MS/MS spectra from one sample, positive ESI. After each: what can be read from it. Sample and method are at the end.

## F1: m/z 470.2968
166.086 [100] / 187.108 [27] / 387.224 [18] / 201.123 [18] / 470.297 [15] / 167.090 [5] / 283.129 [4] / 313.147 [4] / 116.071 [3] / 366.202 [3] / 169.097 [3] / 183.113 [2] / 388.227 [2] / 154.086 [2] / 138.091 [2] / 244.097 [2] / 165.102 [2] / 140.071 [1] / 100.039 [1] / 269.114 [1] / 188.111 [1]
Likely formula C22H39N5O6 ([M+H]+, ion C22H40N5O6+). Class: Polypeptides. A better scan would help confirm this. Retention 163 s.
Annotated peaks: m/z 166.086 C9H12NO2+; m/z 187.108 C8H15N2O3+; m/z 201.123 C9H17N2O3+; m/z 387.224 C17H31N4O6+ (loss of C5H9N); m/z 470.297 precursor

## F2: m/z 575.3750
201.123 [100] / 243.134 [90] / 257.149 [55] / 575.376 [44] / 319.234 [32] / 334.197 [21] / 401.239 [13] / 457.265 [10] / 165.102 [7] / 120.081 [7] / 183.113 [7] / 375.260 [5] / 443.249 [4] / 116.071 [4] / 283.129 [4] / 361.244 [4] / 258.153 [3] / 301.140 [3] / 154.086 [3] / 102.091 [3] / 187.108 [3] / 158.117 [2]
Likely formula C26H50N6O8 ([M+H]+, ion C26H51N6O8+). Class: Fatty Acyls. Retention 170 s.
Ranked candidates for C26H50N6O8 [M+H]+: 0.16 CCC(=O)N(O)CCCCCNC(=O)CCC(=O)N(O)CCCCCNC(=O)CCC(=O)N(O)CCCCCN; 0.84 not listed
Annotated peaks: m/z 116.071 C5H10NO2+; m/z 120.081 C8H10N+; m/z 165.102 C9H13N2O+; m/z 183.113 C9H15N2O2+; m/z 201.123 C9H17N2O3+; m/z 243.134 C11H19N2O4+; m/z 257.149 C12H21N2O4+; m/z 283.129 C13H19N2O5+; m/z 319.234 C14H31N4O4+; m/z 334.197 C14H28N3O6+; m/z 375.260 C17H35N4O5+; m/z 401.239 C18H33N4O6+ (loss of C8H18N2O2); m/z 443.249 C20H35N4O7+ (loss of C6H16N2O); m/z 457.265 C21H37N4O7+ (loss of C5H14N2O); m/z 575.376 precursor

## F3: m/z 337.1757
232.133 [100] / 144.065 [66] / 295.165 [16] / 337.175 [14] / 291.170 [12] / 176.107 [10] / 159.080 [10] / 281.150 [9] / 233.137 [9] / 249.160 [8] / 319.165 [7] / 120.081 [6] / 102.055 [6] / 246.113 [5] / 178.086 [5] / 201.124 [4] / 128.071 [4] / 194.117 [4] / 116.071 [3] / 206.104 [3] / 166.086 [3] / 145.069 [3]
[M+H]+ of C17H24N2O5, probably CC(=O)NC(CCCCNC(Cc1ccccc1)C(=O)O)C(=O)O. Retention 176 s.
Ranked candidates for C17H24N2O5 [M+H]+: 0.75 CC(=O)NC(CCCCNC(Cc1ccccc1)C(=O)O)C(=O)O; 0.25 not listed
Annotated peaks: m/z 102.055 C4H8NO2+; m/z 120.081 C8H10N+ phenylalanine immonium; m/z 128.071 C6H10NO2+; m/z 144.065 C6H10NO3+ from *CCC(NC(C)=O)C(=O)O; m/z 159.080 C11H11O+ (loss of C6H14N2O4); m/z 176.107 C11H14NO+ (loss of C6H11NO4); m/z 178.086 C10H12NO2+ from *CNC(Cc1ccccc1)C(=O)O; m/z 201.124 C9H17N2O3+ (loss of C8H8O2); m/z 232.133 C14H18NO2+ (loss of C3H7NO3); m/z 246.113 C14H16NO3+ (loss of C3H9NO2); m/z 249.160 C14H21N2O2+ (loss of C3H4O3); m/z 281.150 C14H21N2O4+ (loss of C3H4O); m/z 291.170 C16H23N2O3+ (loss of CH2O2); m/z 295.165 C15H23N2O4+ (loss of C2H2O); m/z 319.165 C17H23N2O4+ (loss of H2O); m/z 337.175 precursor

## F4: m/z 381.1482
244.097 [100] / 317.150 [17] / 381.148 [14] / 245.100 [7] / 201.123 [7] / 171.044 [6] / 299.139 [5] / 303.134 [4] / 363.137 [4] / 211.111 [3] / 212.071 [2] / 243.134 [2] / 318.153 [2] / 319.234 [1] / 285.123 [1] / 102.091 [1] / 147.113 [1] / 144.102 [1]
Formula candidates: C18H25N2O5S+ 0.33. Retention 158 s.

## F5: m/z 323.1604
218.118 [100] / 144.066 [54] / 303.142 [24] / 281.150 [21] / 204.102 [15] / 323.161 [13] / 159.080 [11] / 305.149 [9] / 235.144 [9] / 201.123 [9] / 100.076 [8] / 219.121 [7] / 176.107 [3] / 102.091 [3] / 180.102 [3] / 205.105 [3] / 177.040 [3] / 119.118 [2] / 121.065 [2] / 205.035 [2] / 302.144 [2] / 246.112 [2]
Likely formula C16H22N2O5 ([M+H]+, ion C16H23N2O5+). A better scan would help confirm this. Retention 155 s.
Annotated peaks: m/z 100.076 C5H10NO+; m/z 144.066 C6H10NO3+ (loss of C10H13NO2); m/z 159.080 C11H11O+ (loss of C5H12N2O4); m/z 201.123 C9H17N2O3+ (loss of C7H6O2); m/z 204.102 C12H14NO2+ (loss of C4H9NO3); m/z 218.118 C13H16NO2+ (loss of C3H7NO3); m/z 235.144 C13H19N2O2+ (loss of C3H4O3); m/z 281.150 C14H21N2O4+ (loss of C2H2O); m/z 305.149 C16H21N2O4+ (loss of H2O); m/z 323.161 precursor

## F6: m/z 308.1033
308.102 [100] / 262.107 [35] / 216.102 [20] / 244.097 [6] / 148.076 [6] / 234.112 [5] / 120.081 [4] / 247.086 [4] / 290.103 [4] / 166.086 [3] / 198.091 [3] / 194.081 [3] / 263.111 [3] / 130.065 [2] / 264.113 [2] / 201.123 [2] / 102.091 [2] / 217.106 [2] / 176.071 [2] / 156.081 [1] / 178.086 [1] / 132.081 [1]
By mass alone: 120.081 C8H10N+. Formula candidates: C15H19NO4P+ 0.12. Retention 147 s.

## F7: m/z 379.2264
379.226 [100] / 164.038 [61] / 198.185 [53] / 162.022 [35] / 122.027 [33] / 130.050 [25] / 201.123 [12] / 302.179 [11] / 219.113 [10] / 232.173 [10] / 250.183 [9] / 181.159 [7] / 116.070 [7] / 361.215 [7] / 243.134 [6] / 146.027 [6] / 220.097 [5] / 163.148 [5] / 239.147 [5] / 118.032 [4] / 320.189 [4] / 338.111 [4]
Losses from the precursor: C5H7NO3 to 250.183. Formula candidates: C17H35N2O5S+ 0.62. Top candidate: [M+H]+ of C17H34N2O5S. Under C17H35N2O5S+: main product ions: 361.215 C17H33N2O4S+, 320.189 C15H30NO4S+, 302.179 C15H28NO3S+, 250.183 C12H28NO2S+, 243.134 C11H19N2O4+, 239.147 C14H23OS+, 232.173 C12H26NOS+, 201.123 C9H17N2O3+, 198.185 C12H24NO+, 181.159 C12H21O+, 164.038 C5H10NO3S+, 163.148 C12H19+, 162.022 C5H8NO3S+, 146.027 C5H8NO2S+, 130.050 C5H8NO3+, 122.027 C3H8NO2S+, 118.032 C4H8NOS+, 116.070 C5H10NO2+. Retention 166 s.

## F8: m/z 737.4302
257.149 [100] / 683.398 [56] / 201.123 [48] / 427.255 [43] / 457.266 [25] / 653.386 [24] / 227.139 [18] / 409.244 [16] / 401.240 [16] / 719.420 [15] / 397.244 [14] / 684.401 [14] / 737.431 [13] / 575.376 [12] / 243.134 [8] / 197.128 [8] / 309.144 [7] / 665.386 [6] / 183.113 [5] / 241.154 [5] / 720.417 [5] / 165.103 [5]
Losses from the precursor: H2O to 719.420, 3 H2O to 683.398. Retention 148 s.

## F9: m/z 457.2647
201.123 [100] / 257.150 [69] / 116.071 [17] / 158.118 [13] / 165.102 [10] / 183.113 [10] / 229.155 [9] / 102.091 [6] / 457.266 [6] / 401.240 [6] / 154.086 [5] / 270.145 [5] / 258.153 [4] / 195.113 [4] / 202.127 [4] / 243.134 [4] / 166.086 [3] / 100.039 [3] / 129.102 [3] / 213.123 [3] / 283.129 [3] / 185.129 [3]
Likely formula C21H36N4O7 ([M+H]+, ion C21H37N4O7+). Retention 152 s.
Ranked candidates for C21H36N4O7 [M+H]+: 0.15 CCC(=O)N(O)CCCCCNC(=O)CCC(=O)N(O)CCCCCN1C(=O)CCC1=O (in silico); 0.85 not listed
Annotated peaks: m/z 102.091 C5H12NO+; m/z 116.071 C5H10NO2+; m/z 154.086 C8H12NO2+; m/z 158.118 C8H16NO2+; m/z 165.102 C9H13N2O+; m/z 183.113 C9H15N2O2+; m/z 201.123 C9H17N2O3+; m/z 229.155 C11H21N2O3+; m/z 257.150 C12H21N2O4+; m/z 270.145 C12H20N3O4+ (loss of C9H17NO3); m/z 401.240 C18H33N4O6+ (loss of C3H4O); m/z 457.266 precursor

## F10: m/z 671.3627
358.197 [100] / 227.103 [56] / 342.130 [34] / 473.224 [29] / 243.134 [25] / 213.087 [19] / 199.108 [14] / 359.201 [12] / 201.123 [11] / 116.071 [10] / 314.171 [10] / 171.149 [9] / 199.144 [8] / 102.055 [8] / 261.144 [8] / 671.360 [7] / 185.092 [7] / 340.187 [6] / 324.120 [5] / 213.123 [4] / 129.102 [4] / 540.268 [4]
By mass alone: 171.149 C9H19N2O+, 116.071 C5H10NO2+, 102.055 C4H8NO2+. Retention 161 s.

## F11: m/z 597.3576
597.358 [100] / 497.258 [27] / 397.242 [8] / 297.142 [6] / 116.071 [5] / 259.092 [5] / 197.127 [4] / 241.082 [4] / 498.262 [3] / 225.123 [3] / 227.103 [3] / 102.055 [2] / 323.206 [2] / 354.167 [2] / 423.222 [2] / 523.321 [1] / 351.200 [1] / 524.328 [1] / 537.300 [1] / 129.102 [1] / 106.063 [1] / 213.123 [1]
Likely formula C26H50N6O8 ([M+Na]+, ion C26H50N6NaO8+). Retention 152 s.
Annotated peaks: m/z 102.055 C4H8NO2+; m/z 116.071 C5H10NO2+; m/z 225.123 C11H17N2O3+; m/z 227.103 C10H15N2O4+; m/z 241.082 C10H13N2O5+; m/z 259.092 C10H15N2O6+; m/z 297.142 C12H22N2NaO5+; m/z 354.167 C16H24N3O6+; m/z 397.242 C17H34N4NaO5+; m/z 423.222 C18H32N4NaO6+ (loss of C8H18N2O2); m/z 497.258 C21H38N4NaO8+ (loss of C5H12N2); m/z 523.321 C23H44N6NaO6+ (loss of C3H6O2); m/z 597.358 precursor

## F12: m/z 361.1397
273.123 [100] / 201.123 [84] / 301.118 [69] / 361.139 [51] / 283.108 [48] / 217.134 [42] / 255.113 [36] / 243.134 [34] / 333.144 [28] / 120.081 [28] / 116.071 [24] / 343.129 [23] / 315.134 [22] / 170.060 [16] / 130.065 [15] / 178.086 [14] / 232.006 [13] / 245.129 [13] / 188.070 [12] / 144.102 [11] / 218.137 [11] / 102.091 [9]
Likely formula C18H20N2O6 ([M+H]+, ion C18H21N2O6+). Retention 168 s.
Annotated peaks: m/z 102.091 C5H12NO+; m/z 116.071 C5H10NO2+; m/z 120.081 C8H10N+; m/z 130.065 C9H8N+; m/z 144.102 C7H14NO2+; m/z 170.060 C11H8NO+ (loss of C7H13NO5); m/z 178.086 C10H12NO2+ (loss of C8H9NO4); m/z 188.070 C11H10NO2+ (loss of C7H11NO4); m/z 217.134 C13H17N2O+ (loss of C5H4O5); m/z 245.129 C14H17N2O2+ (loss of C4H4O4); m/z 255.113 C15H15N2O2+ (loss of C3H6O4); m/z 273.123 C15H17N2O3+ (loss of C3H4O3); m/z 283.108 C16H15N2O3+ (loss of C2H6O3); m/z 301.118 C16H17N2O4+ (loss of C2H4O2); m/z 315.134 C17H19N2O4+ (loss of CH2O2); m/z 333.144 C17H21N2O5+ (loss of CO); m/z 343.129 C18H19N2O5+ (loss of H2O); m/z 361.139 precursor

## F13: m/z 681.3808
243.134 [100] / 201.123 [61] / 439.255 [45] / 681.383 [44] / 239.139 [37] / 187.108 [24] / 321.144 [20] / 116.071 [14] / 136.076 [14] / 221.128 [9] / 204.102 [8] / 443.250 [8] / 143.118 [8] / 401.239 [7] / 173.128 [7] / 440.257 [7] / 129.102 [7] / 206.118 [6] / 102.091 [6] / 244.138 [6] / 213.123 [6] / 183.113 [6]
By mass alone: 173.128 C8H17N2O2+, 143.118 C7H15N2O+, 136.076 C8H10NO+, 129.102 C6H13N2O+, 116.071 C5H10NO2+, 102.091 C5H12NO+. Formula candidates: C32H53N6O10+ 0.26; C31H57N2O14+ 0.09. Retention 164 s.

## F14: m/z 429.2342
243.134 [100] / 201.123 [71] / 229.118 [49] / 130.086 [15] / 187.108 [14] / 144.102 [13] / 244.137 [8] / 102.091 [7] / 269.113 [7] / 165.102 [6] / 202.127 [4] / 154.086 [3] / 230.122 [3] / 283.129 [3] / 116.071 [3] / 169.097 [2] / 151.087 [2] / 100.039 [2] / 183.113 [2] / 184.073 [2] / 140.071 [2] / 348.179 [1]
Tentative composition C19H33N4O7+. Possibly formed in the source. Retention 152 s.
Annotated peaks: m/z 102.091 C5H12NO+; m/z 130.086 C6H12NO2+; m/z 144.102 C7H14NO2+; m/z 165.102 C9H13N2O+; m/z 187.108 C8H15N2O3+; m/z 201.123 C9H17N2O3+; m/z 229.118 C10H17N2O4+; m/z 243.134 C11H19N2O4+ (loss of C8H14N2O3); m/z 269.113 C12H17N2O5+ (loss of C7H16N2O2)

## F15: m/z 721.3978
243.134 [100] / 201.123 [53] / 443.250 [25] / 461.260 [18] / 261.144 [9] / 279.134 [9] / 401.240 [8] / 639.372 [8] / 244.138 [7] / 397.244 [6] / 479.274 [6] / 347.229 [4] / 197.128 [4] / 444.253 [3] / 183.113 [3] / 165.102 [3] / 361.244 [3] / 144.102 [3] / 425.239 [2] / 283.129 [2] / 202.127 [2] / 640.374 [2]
No confident match or formula. Retention 163 s.

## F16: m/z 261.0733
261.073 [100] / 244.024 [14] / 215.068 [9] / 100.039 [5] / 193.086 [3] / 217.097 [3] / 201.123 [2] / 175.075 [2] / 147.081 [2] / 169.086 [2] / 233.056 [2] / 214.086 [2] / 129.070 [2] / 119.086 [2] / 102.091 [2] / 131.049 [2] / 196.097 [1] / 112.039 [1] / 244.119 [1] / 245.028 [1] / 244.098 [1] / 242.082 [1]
Losses from the precursor: CH2O2 to 215.068. By mass alone: 169.086 C9H13O3+, 129.070 C10H9+, 119.086 C9H11+, 112.039 C5H6NO2+, 102.091 C5H12NO+, 100.039 C4H6NO2+. Retention 167 s.

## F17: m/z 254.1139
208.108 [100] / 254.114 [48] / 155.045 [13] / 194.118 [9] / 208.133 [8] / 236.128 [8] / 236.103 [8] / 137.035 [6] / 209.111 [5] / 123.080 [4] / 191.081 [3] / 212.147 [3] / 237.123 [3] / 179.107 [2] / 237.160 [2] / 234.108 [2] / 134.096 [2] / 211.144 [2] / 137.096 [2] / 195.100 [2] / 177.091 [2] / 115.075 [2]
Losses from the precursor: CH2O2 to 208.108. Formula candidates: C11H16N3O4+ 0.58. Top candidate: [M+H]+ of C11H15N3O4. Under C11H16N3O4+: assigned ions: 236.103 C11H14N3O3+, 208.108 C10H14N3O2+, 155.045 C6H7N2O3+, 137.035 C6H5N2O2+, 123.080 C8H11O+. Retention 158 s.

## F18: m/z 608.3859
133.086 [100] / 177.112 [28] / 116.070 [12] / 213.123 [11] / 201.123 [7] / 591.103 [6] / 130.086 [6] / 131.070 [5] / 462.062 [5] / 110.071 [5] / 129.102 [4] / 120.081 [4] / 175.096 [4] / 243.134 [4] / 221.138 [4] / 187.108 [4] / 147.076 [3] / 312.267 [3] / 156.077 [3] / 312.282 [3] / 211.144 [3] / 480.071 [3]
[M+NH4]+ of C26H54O14, probably HO-PEG13-OH, OCCOCCOCCOCCOCCOCCOCCOCCOCCOCCOCCOCCOCCO. A better scan would help confirm this. Retention 179 s.
Ranked candidates for C26H54O14 [M+NH4]+: 0.83 HO-PEG13-OH, OCCOCCOCCOCCOCCOCCOCCOCCOCCOCCOCCOCCOCCO; 0.17 not listed
Annotated peaks: m/z 131.070 C6H11O3+; m/z 133.086 C6H13O3+ from *CCOCCOCCO; m/z 177.112 C8H17O4+ from *CCOCCOCCOCCO

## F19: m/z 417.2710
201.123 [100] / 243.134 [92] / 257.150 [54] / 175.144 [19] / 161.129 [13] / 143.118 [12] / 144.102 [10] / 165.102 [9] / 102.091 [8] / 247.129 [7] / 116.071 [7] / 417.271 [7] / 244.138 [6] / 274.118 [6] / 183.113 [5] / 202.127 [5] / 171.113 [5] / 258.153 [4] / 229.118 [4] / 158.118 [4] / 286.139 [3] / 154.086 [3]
Likely formula C19H36N4O6 ([M+H]+, ion C19H37N4O6+). Class: Fatty Acyls. Retention 162 s.
Ranked candidates for C19H36N4O6 [M+H]+: 0.09 CCC(=O)NCCCCCN(O)C(=O)CCC(=O)NCCCCCN(O)C(C)=O (in silico); 0.05 CCC(=O)N(O)CCCCCNC(=O)CCC(=O)N(O)CCCCCNC(C)=O (in silico); 0.86 not listed
Annotated peaks: m/z 102.091 C5H12NO+; m/z 116.071 C5H10NO2+; m/z 143.118 C7H15N2O+; m/z 144.102 C7H14NO2+; m/z 161.129 C7H17N2O2+; m/z 165.102 C9H13N2O+; m/z 171.113 C8H15N2O2+; m/z 175.144 C8H19N2O2+; m/z 183.113 C9H15N2O2+; m/z 201.123 C9H17N2O3+; m/z 229.118 C10H17N2O4+ (loss of C9H20N2O2); m/z 243.134 C11H19N2O4+ (loss of C8H18N2O2); m/z 247.129 C10H19N2O5+ (loss of C9H18N2O); m/z 257.150 C12H21N2O4+ (loss of C7H16N2O2); m/z 417.271 precursor

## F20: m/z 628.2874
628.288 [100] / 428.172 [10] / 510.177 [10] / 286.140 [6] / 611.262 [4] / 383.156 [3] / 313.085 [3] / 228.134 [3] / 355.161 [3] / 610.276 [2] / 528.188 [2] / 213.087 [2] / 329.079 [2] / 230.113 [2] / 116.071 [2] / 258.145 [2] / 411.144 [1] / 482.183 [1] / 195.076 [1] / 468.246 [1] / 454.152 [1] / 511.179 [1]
Losses from the precursor: NH3 to 611.262, H2O to 610.276. By mass alone: 116.071 C5H10NO2+. Formula candidates: C32H42N3O10+ 0.10. Retention 151 s.

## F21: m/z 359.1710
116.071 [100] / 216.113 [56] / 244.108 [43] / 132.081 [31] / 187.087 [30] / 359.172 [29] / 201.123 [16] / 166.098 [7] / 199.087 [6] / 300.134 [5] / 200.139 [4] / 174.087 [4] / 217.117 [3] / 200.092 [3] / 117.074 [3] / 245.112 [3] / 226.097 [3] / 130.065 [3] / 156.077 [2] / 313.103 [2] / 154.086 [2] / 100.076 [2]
Tentatively NCC(=O)NC(Cc1c[nH]c2ccccc12)C(=O)N1CCCC1C(=O)O or a related isomer (C18H22N4O4, [M+H]+). Class: Carboxylic acids and derivatives. Retention 153 s.
Ranked candidates for C18H22N4O4 [M+H]+: 0.60 NCC(=O)NC(Cc1c[nH]c2ccccc12)C(=O)N1CCCC1C(=O)O; 0.40 not listed
Annotated peaks: m/z 116.071 C5H10NO2+; m/z 132.081 C9H10N+; m/z 166.098 C8H12N3O+ (loss of C10H11NO3); m/z 174.087 C6H12N3O3+ (loss of C12H11NO); m/z 187.087 C11H11N2O+ (loss of C7H12N2O3); m/z 199.087 C12H11N2O+ (loss of C6H12N2O3); m/z 200.139 C9H18N3O2+ (loss of C9H5NO2); m/z 201.123 C9H17N2O3+ (loss of C9H6N2O); m/z 216.113 C12H14N3O+ (loss of C6H9NO3); m/z 244.108 C13H14N3O2+ (loss of C5H9NO2); m/z 300.134 C16H18N3O3+ (loss of C2H5NO); m/z 359.172 precursor

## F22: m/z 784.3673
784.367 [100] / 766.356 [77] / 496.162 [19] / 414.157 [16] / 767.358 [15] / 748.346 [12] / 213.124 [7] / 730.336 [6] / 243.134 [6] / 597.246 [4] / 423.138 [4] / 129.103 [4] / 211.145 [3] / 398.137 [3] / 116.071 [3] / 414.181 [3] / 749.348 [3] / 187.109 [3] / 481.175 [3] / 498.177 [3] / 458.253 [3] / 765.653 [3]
Losses from the precursor: H2O to 766.356, 2 H2O to 748.346. Retention 148 s.

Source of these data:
Source: Streptomyces sp.
Instrument: Q Exactive
Material: culture extract
Extract: methanol
Time: 14 days
Medium: ISP-2 agar
Method: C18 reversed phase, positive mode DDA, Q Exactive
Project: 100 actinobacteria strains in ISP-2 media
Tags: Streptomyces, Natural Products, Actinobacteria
